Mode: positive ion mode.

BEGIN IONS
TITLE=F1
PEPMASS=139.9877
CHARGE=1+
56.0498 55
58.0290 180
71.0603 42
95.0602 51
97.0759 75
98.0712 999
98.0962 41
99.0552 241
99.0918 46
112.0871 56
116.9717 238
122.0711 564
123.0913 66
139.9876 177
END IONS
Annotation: No confident formula. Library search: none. RT 623 s.

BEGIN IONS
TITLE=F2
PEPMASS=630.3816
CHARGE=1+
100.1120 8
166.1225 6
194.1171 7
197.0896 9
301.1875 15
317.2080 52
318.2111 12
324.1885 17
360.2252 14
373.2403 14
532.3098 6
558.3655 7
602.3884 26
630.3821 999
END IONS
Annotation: Ion C31H53N5NaO7+, likely [M+Na]+ of C31H53N5O7; structure open. This scan alone may not settle the call. RT 622 s.
Assigned peaks: 630.3821 precursor; 602.3884 C30H53N5NaO6+ loss of CO; 558.3655 C30H48N5O5+ loss of CH5NaO2; 532.3098 C25H43N5NaO6+ loss of C6H10O; 373.2403 C15H34N4NaO5+; 360.2252 C18H31N3NaO3+; 324.1885 C14H27N3NaO4+; 317.2080 C18H30NaO3+; 197.0896 C7H14N2NaO3+; 194.1171 C11H16NO2+; 166.1225 C10H16NO+; 100.1120 C6H14N+
Candidates for C31H53N5O7 [M+Na]+, with the chance of each: CCC(C)C1NC(=O)C2CCCN2C(=O)C(C(C)CC)OC(=O)CCNC(=O)C(C)N(C)C(=O)C(C(C)CC)N(C)C1=O 0.09; CCC(C)C1N=C(O)C2CCCN2C(=O)C(CC(C)C)OC(=O)CCN=C(O)C(C)N(C)C(=O)C(C(C)CC)N(C)C1=O 0.07; CCCC1OC(=O)CCNC(=O)C(C)N(C)C(=O)C(C(C)CC)N(C)C(=O)C(C(C)CC)NC(=O)C2C(C)CCN2C1=O (in silico) 0.03; not listed 0.81

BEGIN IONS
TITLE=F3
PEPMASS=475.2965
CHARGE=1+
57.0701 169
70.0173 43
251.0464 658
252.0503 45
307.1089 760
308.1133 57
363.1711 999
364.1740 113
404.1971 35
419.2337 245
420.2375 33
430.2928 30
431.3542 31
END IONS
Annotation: Ion C28H44O4P+, likely [M+H]+ of C28H43O4P; structure open. Class: Organic phosphoric acids and derivatives. RT 619 s.
Assigned peaks: 419.2337 C24H36O4P+ loss of C4H8; 363.1711 C20H28O4P+; 307.1089 C16H20O4P+; 251.0464 C12H12O4P+; 57.0701 C4H9+
Candidates for C28H43O4P [M+H]+, with the chance of each: bis(2,4-ditert-butylphenyl) hydrogen phosphate, CC(C)(C)c1ccc(OP(=O)(O)Oc2ccc(C(C)(C)C)cc2C(C)(C)C)c(C(C)(C)C)c1 0.30; bis(2,6-ditert-butylphenyl) hydrogen phosphate, CC(C)(C)c1cccc(C(C)(C)C)c1OP(=O)(O)Oc1c(C(C)(C)C)cccc1C(C)(C)C 0.07; CC(C)(C)CC(C)(C)c1ccc(OP(=O)(O)Oc2ccc(C(C)(C)CC(C)(C)C)cc2)cc1 0.04; bis(3,5-ditert-butylphenyl) hydrogen phosphate, CC(C)(C)c1cc(OP(=O)(O)Oc2cc(C(C)(C)C)cc(C(C)(C)C)c2)cc(C(C)(C)C)c1 0.03; not listed 0.56

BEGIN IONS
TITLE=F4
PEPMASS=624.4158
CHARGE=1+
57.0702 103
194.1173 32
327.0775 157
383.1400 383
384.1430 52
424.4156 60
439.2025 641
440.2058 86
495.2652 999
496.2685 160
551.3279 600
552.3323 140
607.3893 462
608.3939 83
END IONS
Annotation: Best ion formula, uncertain: C38H59NO4P+. RT 630 s.
Assigned peaks: 607.3893 C38H56O4P+ loss of NH3; 551.3279 C34H48O4P+ loss of C4H11N; 495.2652 C30H40O4P+; 439.2025 C26H32O4P+; 383.1400 C22H24O4P+; 327.0775 C18H16O4P+; 57.0702 C4H9+
Candidates for C38H55O4P [M+NH4]+, with the chance of each: CC(C)(C)c1ccc(OP(=O)(Oc2ccc(C(C)(C)C)cc2C(C)(C)C)Oc2ccc(C(C)(C)C)cc2C(C)(C)C)cc1 (in silico) 0.17; not listed 0.83

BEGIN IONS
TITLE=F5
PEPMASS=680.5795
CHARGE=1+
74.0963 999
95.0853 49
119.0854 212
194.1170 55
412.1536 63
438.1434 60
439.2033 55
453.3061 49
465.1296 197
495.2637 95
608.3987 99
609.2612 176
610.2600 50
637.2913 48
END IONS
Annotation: Ion formula C41H78NO6+; adduct and structure open. Class: Glycerolipids. This scan alone may not settle the call. RT 633 s.
Assigned peaks: 194.1170 C11H16NO2+; 119.0854 C9H11+; 95.0853 C7H11+

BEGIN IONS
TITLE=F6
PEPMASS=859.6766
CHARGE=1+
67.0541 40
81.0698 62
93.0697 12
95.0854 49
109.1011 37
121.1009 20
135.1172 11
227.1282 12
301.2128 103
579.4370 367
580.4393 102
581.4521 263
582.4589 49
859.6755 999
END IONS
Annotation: Best ion formula, uncertain: C54H92NaO6+. RT 617 s.
Assigned peaks: 859.6755 precursor; 582.4589 C36H63NaO4+•; 581.4521 C36H62NaO4+; 579.4370 C36H60NaO4+; 301.2128 C18H30NaO2+; 121.1009 C9H13+; 109.1011 C8H13+; 95.0854 C7H11+; 81.0698 C6H9+; 67.0541 C5H7+

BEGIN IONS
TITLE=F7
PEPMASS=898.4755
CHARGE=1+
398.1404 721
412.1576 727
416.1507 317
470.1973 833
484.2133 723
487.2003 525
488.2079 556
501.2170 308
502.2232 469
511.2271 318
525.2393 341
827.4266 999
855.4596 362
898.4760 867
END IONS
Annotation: No confident formula. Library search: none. RT 639 s.

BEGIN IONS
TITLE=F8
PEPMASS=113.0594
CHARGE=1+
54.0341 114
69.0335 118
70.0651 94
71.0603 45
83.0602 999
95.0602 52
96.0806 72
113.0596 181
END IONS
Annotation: Ion formula C6H9O2+; adduct and structure open. May be an in-source fragment. Much of the strong signal is not assigned to this ion. RT 639 s.

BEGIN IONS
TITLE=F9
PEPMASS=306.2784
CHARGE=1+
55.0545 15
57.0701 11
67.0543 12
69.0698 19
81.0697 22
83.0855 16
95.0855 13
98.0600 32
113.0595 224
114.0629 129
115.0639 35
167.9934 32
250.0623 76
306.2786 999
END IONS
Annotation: Best ion formula, uncertain: C20H36NO+. May be an in-source fragment. RT 640 s.

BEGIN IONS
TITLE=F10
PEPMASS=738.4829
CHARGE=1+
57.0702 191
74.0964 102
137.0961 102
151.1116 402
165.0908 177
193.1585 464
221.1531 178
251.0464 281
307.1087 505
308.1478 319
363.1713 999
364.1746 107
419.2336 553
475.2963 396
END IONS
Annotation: Small ions: 165.0908 C10H13O2+, 151.1116 C10H15O+, 137.0961 C9H13O+, 74.0964 C4H12N+, 57.0702 C4H9+. No confident formula. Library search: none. RT 620 s.

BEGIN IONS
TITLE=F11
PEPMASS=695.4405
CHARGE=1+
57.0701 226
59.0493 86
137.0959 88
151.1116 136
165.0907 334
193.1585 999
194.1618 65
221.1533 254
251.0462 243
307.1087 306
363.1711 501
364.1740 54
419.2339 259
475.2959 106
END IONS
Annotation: Small ions: 151.1116 C10H15O+, 137.0959 C9H13O+, 59.0493 C3H7O+, 57.0701 C4H9+. No confident formula. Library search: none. RT 619 s.

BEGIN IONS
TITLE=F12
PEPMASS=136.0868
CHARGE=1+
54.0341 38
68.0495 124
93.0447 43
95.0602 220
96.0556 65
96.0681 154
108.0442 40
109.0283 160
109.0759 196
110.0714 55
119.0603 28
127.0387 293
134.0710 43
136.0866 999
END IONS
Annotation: Ion formula C7H10N3+; adduct and structure open. RT 640 s.
Assigned peaks: 136.0866 precursor; 119.0603 C7H7N2+ loss of NH3; 110.0714 C5H8N3+ loss of C2H2; 109.0759 C6H9N2+ loss of HCN; 96.0556 C4H6N3+ loss of C3H4; 95.0602 C5H7N2+ loss of C2H3N; 93.0447 C5H5N2+ loss of C2H5N; 68.0495 C4H6N+ loss of C3H4N2; 54.0341 C3H4N+ loss of C4H6N2

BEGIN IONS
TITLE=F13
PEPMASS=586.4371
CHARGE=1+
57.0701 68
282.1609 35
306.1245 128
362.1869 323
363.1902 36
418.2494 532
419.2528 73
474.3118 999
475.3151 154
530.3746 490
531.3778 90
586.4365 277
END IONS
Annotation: Ion C36H61NO3P+, likely [M+H]+ of C36H60NO3P; structure open. Class: Benzene and substituted derivatives. RT 638 s.
Assigned peaks: 586.4365 precursor; 530.3746 C32H53NO3P+ loss of C4H8; 474.3118 C28H45NO3P+; 418.2494 C24H37NO3P+; 362.1869 C20H29NO3P+; 306.1245 C16H21NO3P+; 57.0701 C4H9+
Candidates for C36H60NO3P [M+H]+, with the chance of each: CCCCN(CCCC)P(=O)(Oc1ccc(C(C)(C)C)cc1C(C)(C)C)Oc1ccc(C(C)(C)C)cc1C(C)(C)C (in silico) 0.11; CC(C)(C)c1cc(C(C)(C)C)c(OP(N)(=O)Oc2c(C(C)(C)C)cc(C(C)(C)C)cc2C(C)(C)C)c(C(C)(C)C)c1 (in silico) 0.03; not listed 0.86

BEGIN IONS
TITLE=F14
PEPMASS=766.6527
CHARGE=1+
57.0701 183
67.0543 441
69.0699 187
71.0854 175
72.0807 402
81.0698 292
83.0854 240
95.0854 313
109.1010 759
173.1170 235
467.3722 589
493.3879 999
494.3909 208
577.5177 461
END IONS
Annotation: Best ion formula, uncertain: C46H88NO7+. Class: Glycerolipids. This scan alone may not settle the call. RT 617 s.
Assigned peaks: 577.5177 C37H69O4+; 493.3879 C30H53O5+; 467.3722 C28H51O5+; 173.1170 C9H17O3+; 109.1010 C8H13+; 95.0854 C7H11+; 83.0854 C6H11+; 81.0698 C6H9+; 71.0854 C5H11+; 69.0699 C5H9+; 67.0543 C5H7+; 57.0701 C4H9+

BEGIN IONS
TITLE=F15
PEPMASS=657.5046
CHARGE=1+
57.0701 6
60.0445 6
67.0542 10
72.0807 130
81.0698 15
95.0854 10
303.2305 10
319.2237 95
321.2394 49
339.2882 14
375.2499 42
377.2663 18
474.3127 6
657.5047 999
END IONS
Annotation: Ion C39H70NaO6+, likely [M+Na]+ of C39H70O6; structure open. This scan alone may not settle the call. RT 636 s.
Assigned peaks: 657.5047 precursor; 377.2663 C21H38NaO4+; 375.2499 C21H36NaO4+; 339.2882 C21H39O3+; 321.2394 C18H34NaO3+; 319.2237 C18H32NaO3+; 303.2305 C20H31O2+; 95.0854 C7H11+; 81.0698 C6H9+; 67.0542 C5H7+; 57.0701 C4H9+

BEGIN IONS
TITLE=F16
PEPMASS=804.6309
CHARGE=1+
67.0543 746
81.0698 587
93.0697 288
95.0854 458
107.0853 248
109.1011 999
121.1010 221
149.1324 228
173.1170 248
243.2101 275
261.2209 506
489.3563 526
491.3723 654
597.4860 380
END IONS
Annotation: Best ion formula, uncertain: C48H86NO8+. RT 629 s.
Assigned peaks: 597.4860 C39H65O4+; 491.3723 C30H51O5+; 489.3563 C30H49O5+; 261.2209 C18H29O+; 243.2101 C18H27+; 173.1170 C9H17O3+; 149.1324 C11H17+; 121.1010 C9H13+; 109.1011 C8H13+; 107.0853 C8H11+; 95.0854 C7H11+; 93.0697 C7H9+; 81.0698 C6H9+; 67.0543 C5H7+

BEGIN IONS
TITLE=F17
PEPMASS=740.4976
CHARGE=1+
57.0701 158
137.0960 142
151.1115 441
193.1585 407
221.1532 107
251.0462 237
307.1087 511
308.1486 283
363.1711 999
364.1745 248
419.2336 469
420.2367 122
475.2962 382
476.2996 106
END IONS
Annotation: Small ions: 151.1115 C10H15O+, 137.0960 C9H13O+, 57.0701 C4H9+. No confident formula. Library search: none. RT 619 s.

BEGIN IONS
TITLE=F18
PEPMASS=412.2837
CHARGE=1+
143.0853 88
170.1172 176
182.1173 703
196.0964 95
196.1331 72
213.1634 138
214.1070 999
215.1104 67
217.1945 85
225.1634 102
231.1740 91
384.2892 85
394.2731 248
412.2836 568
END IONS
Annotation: Ion formula C26H38NO3+; adduct and structure open. Class: Prenol lipids. RT 636 s.
Assigned peaks: 412.2836 precursor; 394.2731 C26H36NO2+ loss of H2O; 384.2892 C25H38NO2+ loss of CO; 231.1740 C16H23O+; 225.1634 C17H21+; 217.1945 C16H25+; 213.1634 C16H21+; 196.1331 C11H18NO2+; 196.0964 C10H14NO3+; 182.1173 C10H16NO2+; 170.1172 C9H16NO2+; 143.0853 C11H11+

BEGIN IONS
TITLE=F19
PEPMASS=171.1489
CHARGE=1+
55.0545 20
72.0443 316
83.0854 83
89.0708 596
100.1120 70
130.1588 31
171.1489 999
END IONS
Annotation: Tentatively 3-Cyclohexyl-1,1-dimethylurea, CN(C)C(=O)NC1CCCCC1 (C9H18N2O, [M+H]+). RT 621 s.
Assigned peaks: 171.1489 precursor; 100.1120 C6H14N+ loss of C3H5NO; 89.0708 C3H9N2O+ loss of C6H10; 83.0854 C6H11+ loss of C3H8N2O; 72.0443 C3H6NO+ loss of C6H13N
Candidates for C9H18N2O [M+H]+, with the chance of each: 3-Cyclohexyl-1,1-dimethylurea, CN(C)C(=O)NC1CCCCC1 0.53; not listed 0.47

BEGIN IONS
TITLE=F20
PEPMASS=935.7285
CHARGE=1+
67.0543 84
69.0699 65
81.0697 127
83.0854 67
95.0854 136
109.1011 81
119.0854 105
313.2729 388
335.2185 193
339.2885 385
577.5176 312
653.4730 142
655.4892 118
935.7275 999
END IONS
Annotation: Best ion formula, uncertain: C57H100NaO8+. RT 640 s.
Assigned peaks: 935.7275 precursor; 655.4892 C39H68NaO6+; 653.4730 C39H66NaO6+; 339.2885 C21H39O3+; 335.2185 C18H32NaO4+; 313.2729 C19H37O3+; 119.0854 C9H11+; 109.1011 C8H13+; 95.0854 C7H11+; 83.0854 C6H11+; 81.0697 C6H9+; 69.0699 C5H9+; 67.0543 C5H7+

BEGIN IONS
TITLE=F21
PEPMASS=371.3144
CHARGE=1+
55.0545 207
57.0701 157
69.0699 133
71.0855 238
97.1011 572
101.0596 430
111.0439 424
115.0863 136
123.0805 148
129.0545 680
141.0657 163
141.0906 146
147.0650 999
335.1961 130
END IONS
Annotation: Likely Di(2-ethylhexyl) adipate, CCCCC(CC)COC(=O)CCCCC(=O)OCC(CC)CCCC (C22H42O4, [M+H]+). Class: Fatty Acyls. RT 622 s.
Assigned peaks: 147.0650 C6H11O4+; 141.0906 C8H13O2+; 129.0545 C6H9O3+; 123.0805 C8H11O+; 111.0439 C6H7O2+; 101.0596 C5H9O2+; 97.1011 C7H13+; 71.0855 C5H11+; 69.0699 C5H9+; 57.0701 C4H9+; 55.0545 C4H7+
Candidates for C22H42O4 [M+H]+, with the chance of each: Di(2-ethylhexyl) adipate, CCCCC(CC)COC(=O)CCCCC(=O)OCC(CC)CCCC 0.82; not listed 0.18

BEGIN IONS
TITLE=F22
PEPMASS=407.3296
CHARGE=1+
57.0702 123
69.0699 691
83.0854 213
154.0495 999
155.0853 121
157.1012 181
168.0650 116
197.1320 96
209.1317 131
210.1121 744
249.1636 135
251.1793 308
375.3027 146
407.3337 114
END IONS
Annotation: Best ion formula, uncertain: C29H43O+. RT 618 s.
Assigned peaks: 407.3337 precursor; 375.3027 C28H39+ loss of CH4O; 251.1793 C19H23+; 249.1636 C19H21+; 209.1317 C16H17+; 197.1320 C15H17+; 157.1012 C12H13+; 155.0853 C12H11+; 83.0854 C6H11+; 69.0699 C5H9+; 57.0702 C4H9+
Candidates for C29H46O3 [M+H-2H2O]+, with the chance of each: COC1C=C2C(=CCC3(C)C2CCC3C(C)C=CC(C)C(C)C)C2(C)CCC(O)CC12O 0.17; not listed 0.83

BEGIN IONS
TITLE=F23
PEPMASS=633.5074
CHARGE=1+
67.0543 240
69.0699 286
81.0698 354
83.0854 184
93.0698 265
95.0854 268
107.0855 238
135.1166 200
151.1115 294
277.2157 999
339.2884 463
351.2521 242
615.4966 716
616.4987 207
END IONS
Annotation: Best ion formula, uncertain: C39H69O6+. RT 620 s.
Assigned peaks: 615.4966 C39H67O5+ loss of H2O; 351.2521 C21H35O4+; 339.2884 C21H39O3+; 277.2157 C18H29O2+; 151.1115 C10H15O+; 135.1166 C10H15+; 107.0855 C8H11+; 95.0854 C7H11+; 93.0698 C7H9+; 83.0854 C6H11+; 81.0698 C6H9+; 69.0699 C5H9+; 67.0543 C5H7+

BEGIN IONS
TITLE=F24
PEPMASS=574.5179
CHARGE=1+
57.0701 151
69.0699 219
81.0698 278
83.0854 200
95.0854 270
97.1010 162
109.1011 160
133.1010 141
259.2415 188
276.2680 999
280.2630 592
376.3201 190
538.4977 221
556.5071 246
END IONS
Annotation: Likely the lipid Cer 37:4;O2 (C37H67NO3, [M+H]+). RT 637 s.
Assigned peaks: 556.5071 C37H66NO2+ loss of H2O; 538.4977 C37H64NO+ loss of 2 H2O; 376.3201 C24H42NO2+; 280.2630 C18H34NO+; 276.2680 C19H34N+; 259.2415 C19H31+; 133.1010 C10H13+; 109.1011 C8H13+; 97.1010 C7H13+; 95.0854 C7H11+; 83.0854 C6H11+; 81.0698 C6H9+; 69.0699 C5H9+; 57.0701 C4H9+

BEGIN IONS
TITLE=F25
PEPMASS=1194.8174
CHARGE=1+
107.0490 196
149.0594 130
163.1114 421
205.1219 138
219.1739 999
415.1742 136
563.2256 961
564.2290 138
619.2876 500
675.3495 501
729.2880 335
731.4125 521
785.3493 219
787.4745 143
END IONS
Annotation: Likely Antioxidant 1010, CC(C)(C)c1cc(CCC(=O)OCC(COC(=O)CCc2cc(C(C)(C)C)c(O)c(C(C)(C)C)c2)(COC(=O)CCc2cc(C(C)(C)C)c(O)c(C(C)(C)C)c2)COC(=O)CCc2cc(C(C)(C)C)c(O)c(C(C)(C)C)c2)cc(C(C)(C)C)c1O (C73H108O12, [M+NH4]+). RT 637 s.
Assigned peaks: 787.4745 C48H67O9+; 785.3493 C45H53O12+; 731.4125 C44H59O9+; 729.2880 C41H45O12+; 675.3495 C40H51O9+; 415.1742 C23H27O7+; 219.1739 C15H23O+; 205.1219 C13H17O2+; 163.1114 C11H15O+; 149.0594 C9H9O2+; 107.0490 C7H7O+ hydroxybenzyl
Candidates for C73H108O12 [M+NH4]+, with the chance of each: Antioxidant 1010, CC(C)(C)c1cc(CCC(=O)OCC(COC(=O)CCc2cc(C(C)(C)C)c(O)c(C(C)(C)C)c2)(COC(=O)CCc2cc(C(C)(C)C)c(O)c(C(C)(C)C)c2)COC(=O)CCc2cc(C(C)(C)C)c(O)c(C(C)(C)C)c2)cc(C(C)(C)C)c1O 0.84; not listed 0.16

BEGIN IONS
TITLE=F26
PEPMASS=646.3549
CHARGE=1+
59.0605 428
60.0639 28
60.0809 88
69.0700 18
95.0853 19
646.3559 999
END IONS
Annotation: Small ions: 60.0809 C3H10N+, 59.0605 C2H7N2+. No confident formula. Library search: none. RT 639 s.

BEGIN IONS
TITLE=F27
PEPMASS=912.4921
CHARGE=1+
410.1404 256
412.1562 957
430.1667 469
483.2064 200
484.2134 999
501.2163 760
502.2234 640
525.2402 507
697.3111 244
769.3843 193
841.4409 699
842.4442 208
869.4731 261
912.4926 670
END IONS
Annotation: No confident formula. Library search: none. RT 634 s.

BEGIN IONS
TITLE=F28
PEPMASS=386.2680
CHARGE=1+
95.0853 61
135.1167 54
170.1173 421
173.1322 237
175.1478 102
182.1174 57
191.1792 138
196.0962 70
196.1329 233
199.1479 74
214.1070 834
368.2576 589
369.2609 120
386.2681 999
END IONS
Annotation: Ion C24H36NO3+, likely [M+H]+ of C24H35NO3; structure open. RT 620 s.
Assigned peaks: 386.2681 precursor; 368.2576 C24H34NO2+ loss of H2O; 199.1479 C15H19+; 196.1329 C11H18NO2+; 196.0962 C10H14NO3+; 191.1792 C14H23+; 182.1174 C10H16NO2+; 175.1478 C13H19+; 173.1322 C13H17+; 170.1173 C9H16NO2+; 135.1167 C10H15+; 95.0853 C7H11+

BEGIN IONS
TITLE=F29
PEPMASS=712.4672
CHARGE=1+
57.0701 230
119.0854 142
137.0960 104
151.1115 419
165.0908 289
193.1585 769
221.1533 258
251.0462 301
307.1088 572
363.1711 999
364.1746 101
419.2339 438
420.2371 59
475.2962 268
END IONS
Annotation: Small ions: 165.0908 C10H13O2+, 151.1115 C10H15O+, 137.0960 C9H13O+, 119.0854 C9H11+, 57.0701 C4H9+. Ranked ion formulas (unconfirmed): C42H67NO6P+, score 0.13. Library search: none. RT 619 s.

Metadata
Organism: Alternaria
Instrument: Q Exactive
Extract: ethyl acetate
Material: fungal culture extract
Method: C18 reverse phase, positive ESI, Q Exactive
Time: 3 weeks
Project: Chemical and Genetic Fungal Diversity
Keywords: LCMS, ALTERNARIA
Accession: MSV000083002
